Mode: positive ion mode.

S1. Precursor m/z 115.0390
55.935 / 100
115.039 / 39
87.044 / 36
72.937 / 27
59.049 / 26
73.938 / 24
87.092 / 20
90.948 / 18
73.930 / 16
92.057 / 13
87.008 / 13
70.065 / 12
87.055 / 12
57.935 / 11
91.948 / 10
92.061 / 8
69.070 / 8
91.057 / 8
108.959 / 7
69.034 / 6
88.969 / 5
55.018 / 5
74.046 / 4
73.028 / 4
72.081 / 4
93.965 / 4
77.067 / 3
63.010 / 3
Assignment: Precursor loses CO to 87.044, C2H4 to 87.008. Fragments with one fitting formula: 87.044 C4H7O2+, 87.008 C3H3O3+, 69.034 C4H5O+, 59.049 C3H7O+. No confident formula. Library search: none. Elutes at 6.0 min.

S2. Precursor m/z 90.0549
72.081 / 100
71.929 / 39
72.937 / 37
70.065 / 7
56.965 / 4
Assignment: Ion formula probably C3H8NO2+. Some main peaks are unassigned, so the spectrum may be mixed. Elutes at 6.0 min.

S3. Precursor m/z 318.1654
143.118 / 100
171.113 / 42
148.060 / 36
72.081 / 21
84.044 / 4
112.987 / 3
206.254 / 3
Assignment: [M+H]+ of C13H23N3O6; a weak lead is Ala-Val-Glu, CC(N)C(=O)NC(C(=O)NC(CCC(=O)O)C(=O)O)C(C)C or something close to it. Likely class: Polypeptides. Confidence 0.52. Elutes at 6.1 min.
Peak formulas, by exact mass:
72.081 C4H10N+
143.118 C7H15N2O+
148.060 C5H10NO4+
171.113 C8H15N2O2+
Structure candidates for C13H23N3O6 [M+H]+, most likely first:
Ala-Val-Glu, CC(N)C(=O)NC(C(=O)NC(CCC(=O)O)C(=O)O)C(C)C, p=0.47
other, p=0.53

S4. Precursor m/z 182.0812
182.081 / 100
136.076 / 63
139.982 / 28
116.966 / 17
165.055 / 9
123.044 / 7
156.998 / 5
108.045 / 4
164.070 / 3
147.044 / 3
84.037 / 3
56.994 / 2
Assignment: Precursor loses NH3 to 165.055, CH2O2 to 136.076. Fragments with one fitting formula: 136.076 C8H10NO+, 123.044 C7H7O2+, 108.045 C6H6NO+. Often a marker: 136.076 (tyrosine immonium); isomers are possible. No confident formula. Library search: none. Elutes at 6.1 min.

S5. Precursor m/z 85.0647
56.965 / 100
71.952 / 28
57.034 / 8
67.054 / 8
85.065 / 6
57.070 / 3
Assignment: Ion C5H9O+, likely [M+H]+ of C5H8O; structure open. Some main peaks are unassigned, so the spectrum may be mixed. Elutes at 6.1 min.

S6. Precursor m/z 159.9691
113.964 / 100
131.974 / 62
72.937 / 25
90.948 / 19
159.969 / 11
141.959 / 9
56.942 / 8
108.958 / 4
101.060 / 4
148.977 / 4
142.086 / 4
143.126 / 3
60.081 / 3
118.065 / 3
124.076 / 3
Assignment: Likely inorganic or metal-containing ion. Confidence 0.80. Elutes at 6.1 min.

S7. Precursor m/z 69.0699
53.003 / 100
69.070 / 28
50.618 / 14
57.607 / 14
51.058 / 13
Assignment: Ion formula probably C5H9+. A better scan would help confirm this. Elutes at 6.1 min.

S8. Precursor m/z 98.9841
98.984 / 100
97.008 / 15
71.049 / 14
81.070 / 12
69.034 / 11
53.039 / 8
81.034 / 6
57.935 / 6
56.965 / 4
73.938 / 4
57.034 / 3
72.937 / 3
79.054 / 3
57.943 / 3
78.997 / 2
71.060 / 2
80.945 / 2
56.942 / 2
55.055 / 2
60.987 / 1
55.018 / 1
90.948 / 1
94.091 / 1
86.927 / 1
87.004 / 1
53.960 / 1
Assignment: No confident formula. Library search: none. Elutes at 6.1 min.

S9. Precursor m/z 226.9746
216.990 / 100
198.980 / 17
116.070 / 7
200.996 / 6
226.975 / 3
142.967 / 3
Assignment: Precursor loses CO to 198.980. No confident formula. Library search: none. Elutes at 6.1 min.

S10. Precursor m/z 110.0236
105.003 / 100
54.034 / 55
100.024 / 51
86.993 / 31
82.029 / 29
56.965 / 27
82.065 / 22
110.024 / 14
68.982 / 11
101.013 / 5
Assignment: Precursor loses CO to 82.029. Fragments with one fitting formula: 82.029 C4H4NO+, 54.034 C3H4N+. No confident formula. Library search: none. Elutes at 6.1 min.

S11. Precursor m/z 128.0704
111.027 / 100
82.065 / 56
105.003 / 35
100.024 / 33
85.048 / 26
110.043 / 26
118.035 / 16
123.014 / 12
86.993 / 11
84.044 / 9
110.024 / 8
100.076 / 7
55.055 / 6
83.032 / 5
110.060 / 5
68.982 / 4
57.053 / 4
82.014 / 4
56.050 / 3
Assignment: The ion is C6H10NO2+. Elutes at 6.1 min.

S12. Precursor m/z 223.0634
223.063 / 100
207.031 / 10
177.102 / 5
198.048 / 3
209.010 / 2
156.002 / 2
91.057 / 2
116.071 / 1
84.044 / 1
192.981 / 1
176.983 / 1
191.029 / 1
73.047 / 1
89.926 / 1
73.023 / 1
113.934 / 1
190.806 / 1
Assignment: Likely siloxane background ion. A better scan would help confirm this. Confidence 0.93. Elutes at 6.1 min.

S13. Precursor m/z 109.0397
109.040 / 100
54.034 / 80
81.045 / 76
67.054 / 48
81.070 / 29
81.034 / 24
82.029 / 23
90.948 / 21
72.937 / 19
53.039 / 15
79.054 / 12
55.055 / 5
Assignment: Ion formula probably C5H5N2O+. Confidence 0.89. Elutes at 6.1 min.
Peak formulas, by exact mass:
53.039 C4H5+
54.034 C3H4N+
81.045 C4H5N2+
82.029 C4H4NO+
109.040 C5H5N2O+ (precursor)

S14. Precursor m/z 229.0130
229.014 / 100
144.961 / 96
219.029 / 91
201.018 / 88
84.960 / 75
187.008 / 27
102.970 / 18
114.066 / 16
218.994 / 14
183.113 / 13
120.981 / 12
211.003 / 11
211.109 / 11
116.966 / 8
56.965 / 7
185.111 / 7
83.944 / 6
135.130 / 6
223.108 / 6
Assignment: Precursor loses H2O to 211.003, CO to 201.018. No confident formula. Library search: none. Elutes at 6.1 min.

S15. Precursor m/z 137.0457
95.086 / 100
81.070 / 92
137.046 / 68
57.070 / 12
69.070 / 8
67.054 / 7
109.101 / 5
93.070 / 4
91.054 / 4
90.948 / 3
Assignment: Ion C5H5N4O+, likely [M+H]+ of C5H4N4O; structure open. Some main peaks are unassigned, so the spectrum may be mixed. Elutes at 6.1 min.

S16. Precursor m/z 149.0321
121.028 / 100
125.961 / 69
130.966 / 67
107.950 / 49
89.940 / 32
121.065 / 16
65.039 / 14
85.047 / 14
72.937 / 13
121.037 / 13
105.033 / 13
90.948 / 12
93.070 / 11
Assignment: Precursor loses CO to 121.037. No confident formula. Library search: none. Elutes at 6.1 min.

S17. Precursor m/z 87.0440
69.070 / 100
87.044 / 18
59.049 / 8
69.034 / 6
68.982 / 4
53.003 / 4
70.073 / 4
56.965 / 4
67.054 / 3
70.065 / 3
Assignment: Ion formula probably C4H7O2+. May be an in-source fragment. Some main peaks are unassigned, so the spectrum may be mixed. Elutes at 6.1 min.

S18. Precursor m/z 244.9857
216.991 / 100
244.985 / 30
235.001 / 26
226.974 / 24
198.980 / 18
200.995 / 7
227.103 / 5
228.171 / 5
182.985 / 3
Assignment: Precursor loses H2O to 226.974, CO to 216.991, CH2O2 to 198.980. Tentative formulas, best first: C7H5N2O6S+ (32% of fragment height). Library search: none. Elutes at 6.2 min.

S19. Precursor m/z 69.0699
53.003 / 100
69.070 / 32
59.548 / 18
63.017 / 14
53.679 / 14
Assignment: Ion formula probably C5H9+. A better scan would help confirm this. Elutes at 6.2 min.

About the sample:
Sample origin: Homo sapiens
Run details: material: stool; treatment: omnivore diet; method: LC-MS/MS positive, data-dependent MS2 setting IE1; extract: wet
Dataset: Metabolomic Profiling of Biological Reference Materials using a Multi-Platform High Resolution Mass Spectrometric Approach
